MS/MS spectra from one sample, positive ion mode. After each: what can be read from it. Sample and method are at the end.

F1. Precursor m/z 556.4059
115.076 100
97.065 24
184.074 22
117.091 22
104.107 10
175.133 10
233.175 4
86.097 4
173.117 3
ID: C27H58NO10+; most likely C27H54O10 as [M+NH4]+. No structure assigned. A better scan would help confirm this. RT 521 s.
Assigned peaks: 97.065 C6H9O+; 115.076 C6H11O2+; 117.091 C6H13O2+; 175.133 C9H19O3+; 184.074 C9H12O4+•; 233.175 C12H25O4+

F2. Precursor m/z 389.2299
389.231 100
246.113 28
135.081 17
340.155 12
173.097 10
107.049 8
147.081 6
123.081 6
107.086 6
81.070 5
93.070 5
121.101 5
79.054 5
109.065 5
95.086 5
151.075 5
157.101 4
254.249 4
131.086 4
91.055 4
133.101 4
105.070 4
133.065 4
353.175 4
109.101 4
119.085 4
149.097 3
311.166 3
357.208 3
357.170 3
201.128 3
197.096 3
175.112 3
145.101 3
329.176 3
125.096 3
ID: Tentative composition C21H34NaO5+. This spectrum alone may not be enough to confirm it. RT 531 s.
Assigned peaks: 79.054 C6H7+; 81.070 C6H9+; 91.055 C7H7+; 93.070 C7H9+; 95.086 C7H11+; 105.070 C8H9+; 107.049 C7H7O+; 107.086 C8H11+; 109.065 C7H9O+; 109.101 C8H13+; 119.085 C9H11+; 121.101 C9H13+; 123.081 C8H11O+; 125.096 C8H13O+; 131.086 C10H11+; 133.065 C9H9O+; 133.101 C10H13+; 135.081 C9H11O+; 145.101 C11H13+; 147.081 C10H11O+; 149.097 C10H13O+; 151.075 C9H11O2+; 157.101 C12H13+; 173.097 C12H13O+; 175.112 C12H15O+; 197.096 C14H13O+; 201.128 C14H17O+; 389.231 precursor

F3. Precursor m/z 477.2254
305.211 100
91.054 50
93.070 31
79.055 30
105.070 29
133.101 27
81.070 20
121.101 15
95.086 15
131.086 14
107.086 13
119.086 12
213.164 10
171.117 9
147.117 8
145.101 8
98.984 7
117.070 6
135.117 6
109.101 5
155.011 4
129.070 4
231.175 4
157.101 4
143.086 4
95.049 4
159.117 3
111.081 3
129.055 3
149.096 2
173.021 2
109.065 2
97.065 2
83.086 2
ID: Likely the lipid LPG 16:4 (C22H37O9P, [M+H]+). RT 537 s.
Assigned peaks: 79.055 C6H7+; 81.070 C6H9+; 91.054 C7H7+; 93.070 C7H9+; 95.086 C7H11+; 98.984 H4O4P+; 105.070 C8H9+; 107.086 C8H11+; 109.101 C8H13+; 117.070 C9H9+; 119.086 C9H11+; 121.101 C9H13+; 129.070 C10H9+; 131.086 C10H11+; 133.101 C10H13+; 135.117 C10H15+; 145.101 C11H13+; 147.117 C11H15+; 155.011 C3H8O5P+; 171.117 C13H15+; 213.164 C16H21+; 231.175 C16H23O+; 305.211 C19H29O3+

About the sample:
Source given for the study: Ocean Environmental Samples
Mass spectrometer: Q Exactive
Study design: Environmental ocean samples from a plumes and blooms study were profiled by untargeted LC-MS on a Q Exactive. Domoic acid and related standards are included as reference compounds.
Method: Q Exactive LC-MS
Title: 220420 PlumesBlooms EnvMetabOrbi
